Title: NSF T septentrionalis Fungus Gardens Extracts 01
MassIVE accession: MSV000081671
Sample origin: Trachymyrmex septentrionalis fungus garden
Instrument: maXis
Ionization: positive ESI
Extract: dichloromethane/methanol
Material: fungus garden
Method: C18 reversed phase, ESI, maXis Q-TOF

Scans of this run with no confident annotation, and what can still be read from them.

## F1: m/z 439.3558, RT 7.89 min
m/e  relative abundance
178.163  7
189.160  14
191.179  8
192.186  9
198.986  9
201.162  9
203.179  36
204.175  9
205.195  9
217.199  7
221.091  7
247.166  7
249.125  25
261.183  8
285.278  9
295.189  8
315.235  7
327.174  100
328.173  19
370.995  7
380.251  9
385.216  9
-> Fragments: 285.278 C18H37O2+, 205.195 C15H25+, 203.179 C15H23+. Ion formula probably C30H47O2+. Much of the strong signal is not assigned to this ion.

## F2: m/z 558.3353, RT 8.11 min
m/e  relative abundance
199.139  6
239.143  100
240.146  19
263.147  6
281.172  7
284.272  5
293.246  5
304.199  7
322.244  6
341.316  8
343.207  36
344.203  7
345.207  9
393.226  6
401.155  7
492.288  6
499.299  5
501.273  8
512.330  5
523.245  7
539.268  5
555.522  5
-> Candidate ion formulas, none certain: C31H48N3O4S+, score 0.54. Top candidate: [M+H]+ of C31H47N3O4S. Under C31H48N3O4S+: fragment formulas: 345.207 C21H29O4+, 344.203 C21H30NOS+, 341.316 C20H41N2O2+, 239.143 C17H19O+.

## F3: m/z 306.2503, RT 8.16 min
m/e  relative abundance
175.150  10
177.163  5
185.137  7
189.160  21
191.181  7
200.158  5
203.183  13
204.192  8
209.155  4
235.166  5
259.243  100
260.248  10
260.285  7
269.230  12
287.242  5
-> Ion C20H33O2+, likely [M+H]+ of C20H32O2; structure open. What was isolated is the M+1 isotope of that ion. Estimated probability 0.72.

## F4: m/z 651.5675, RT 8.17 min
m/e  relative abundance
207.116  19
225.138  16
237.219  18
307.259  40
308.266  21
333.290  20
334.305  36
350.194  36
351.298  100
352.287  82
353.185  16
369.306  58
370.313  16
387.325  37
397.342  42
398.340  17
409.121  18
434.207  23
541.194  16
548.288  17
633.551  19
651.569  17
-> The ion is C39H75N2O5+. A better scan would help confirm this.

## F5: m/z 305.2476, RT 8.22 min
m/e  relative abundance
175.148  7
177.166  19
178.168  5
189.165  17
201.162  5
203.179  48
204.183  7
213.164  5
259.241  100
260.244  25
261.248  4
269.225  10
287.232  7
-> Losses from the precursor: CH2O2 to 259.241. Ion C20H33O2+, likely [M+H]+ of C20H32O2; structure open. A better scan would help confirm this. Estimated probability 0.71.
Candidates for C20H32O2 [M+H]+, with the chance of each: 8(14)-Abietenic acid, CC(C)C1C=C2CCC3C(C)(C(=O)O)CCCC3(C)C2CC1, p=0.16; CCC1(C)C=C2CCC3C(C)(C(=O)O)CCCC3(C)C2CC1, p=0.04; 8-Abietenic acid, CC(C)C1CCC2=C(CCC3C(C)(C(=O)O)CCCC23C)C1, p=0.04; none of these, p=0.76

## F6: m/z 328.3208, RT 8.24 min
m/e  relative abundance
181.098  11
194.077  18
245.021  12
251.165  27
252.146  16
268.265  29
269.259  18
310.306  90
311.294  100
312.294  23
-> Losses from the precursor: NH3 to 311.294. The ion is C20H42NO2+. A better scan would help confirm this.

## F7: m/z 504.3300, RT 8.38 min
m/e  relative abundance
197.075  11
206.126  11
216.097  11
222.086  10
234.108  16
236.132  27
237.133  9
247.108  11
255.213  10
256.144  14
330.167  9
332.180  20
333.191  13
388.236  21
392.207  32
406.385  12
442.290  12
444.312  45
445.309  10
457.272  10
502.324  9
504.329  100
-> The ion is C27H47NNaO6+. A better scan would help confirm this.

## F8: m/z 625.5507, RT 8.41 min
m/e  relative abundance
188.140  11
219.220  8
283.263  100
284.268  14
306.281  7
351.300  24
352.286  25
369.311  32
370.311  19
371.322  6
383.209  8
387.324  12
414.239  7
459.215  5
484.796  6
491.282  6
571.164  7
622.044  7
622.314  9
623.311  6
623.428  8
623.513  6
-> Assigned ions: 369.311 C21H41N2O3+, 283.263 C18H35O2+. Ion formula probably C37H73N2O5+. Estimated probability 0.84.
Candidates for C37H72N2O5 [M+H]+, with the chance of each: CCCCCCCCCCCCCCCC(=O)OC(CCCCCCCCCCCCC)CC(=O)NC(CCCN)C(=O)O, p=0.10; CCCCCCCCCCCCCCCC(=O)OC(CCCCCCCC)CCCCCCC(=O)NC(CCCN)C(=O)O, p=0.03; CCCCCCCCCCCCCCCC(=O)OC(CCCCCCCCCCCCCC)C(=O)NC(CCCN)C(=O)O, p=0.03; none of these, p=0.84

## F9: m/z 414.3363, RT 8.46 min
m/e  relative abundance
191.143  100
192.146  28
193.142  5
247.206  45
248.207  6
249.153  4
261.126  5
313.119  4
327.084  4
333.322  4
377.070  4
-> Ion formula probably C27H44NO2+. A better scan would help confirm this. Estimated probability 0.87.

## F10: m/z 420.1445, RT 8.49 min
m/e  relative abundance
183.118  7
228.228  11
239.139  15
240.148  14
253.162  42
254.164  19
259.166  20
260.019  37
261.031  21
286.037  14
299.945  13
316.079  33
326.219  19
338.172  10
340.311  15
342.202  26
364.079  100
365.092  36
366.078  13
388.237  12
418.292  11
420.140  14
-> Ion formula probably C25H26NOS2+. A better scan would help confirm this.

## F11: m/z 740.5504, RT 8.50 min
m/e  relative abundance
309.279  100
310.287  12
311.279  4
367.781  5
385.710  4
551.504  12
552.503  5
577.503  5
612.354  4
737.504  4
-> Peaks explained: 577.503 C33H69O7+, 551.504 C35H67O4+, 309.279 C20H37O2+. Ion formula probably C38H78NO12+. Estimated probability 0.60.

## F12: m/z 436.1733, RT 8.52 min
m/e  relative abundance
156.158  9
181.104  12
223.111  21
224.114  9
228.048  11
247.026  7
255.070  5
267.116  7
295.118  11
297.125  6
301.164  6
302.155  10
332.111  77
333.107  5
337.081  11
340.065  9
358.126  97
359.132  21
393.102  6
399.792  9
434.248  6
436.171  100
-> Losses from the precursor: C6H6 to 358.126. Ion formula probably C29H26NOS+. Estimated probability 0.55.

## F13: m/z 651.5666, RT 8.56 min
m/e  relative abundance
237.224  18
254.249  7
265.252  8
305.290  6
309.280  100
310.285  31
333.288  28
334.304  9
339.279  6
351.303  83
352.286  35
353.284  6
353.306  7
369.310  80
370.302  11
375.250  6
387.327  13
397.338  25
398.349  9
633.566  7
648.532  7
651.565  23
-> Ion C39H75N2O5+, likely [M+H]+ of C39H74N2O5; structure open. Likely class: Carboxylic acids and derivatives. A better scan would help confirm this. Estimated probability 0.92.
Candidates for C39H74N2O5 [M+H]+, with the chance of each: CCCCCCCCC=CCCCCCCCC(=O)OC(CCCCCCCCCCCCC)CC(=O)NC(CCCN)C(=O)O (in silico), p=0.08; CCCCCCCCC=CCCCCCCCC(=O)OC(CCCCCCCC)CCCCCCC(=O)NC(CCCN)C(=O)O, p=0.07; none of these, p=0.85

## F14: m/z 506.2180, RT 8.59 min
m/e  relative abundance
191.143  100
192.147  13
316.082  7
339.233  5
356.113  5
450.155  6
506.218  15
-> Assigned ions: 450.155 C26H28NO2S2+, 356.113 C20H22NOS2+, 339.233 C23H31O2+, 316.082 C17H18NOS2+, 191.143 C13H19O+. Ion formula probably C30H36NO2S2+. Estimated probability 0.58.

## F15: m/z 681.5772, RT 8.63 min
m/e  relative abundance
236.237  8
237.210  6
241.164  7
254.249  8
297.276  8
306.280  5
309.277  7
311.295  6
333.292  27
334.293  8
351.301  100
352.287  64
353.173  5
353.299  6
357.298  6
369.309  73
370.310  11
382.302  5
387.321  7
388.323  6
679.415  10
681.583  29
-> Fragment formulas: 369.309 C21H41N2O3+, 351.301 C21H39N2O2+. Ion formula probably C40H77N2O6+. Estimated probability 0.75.
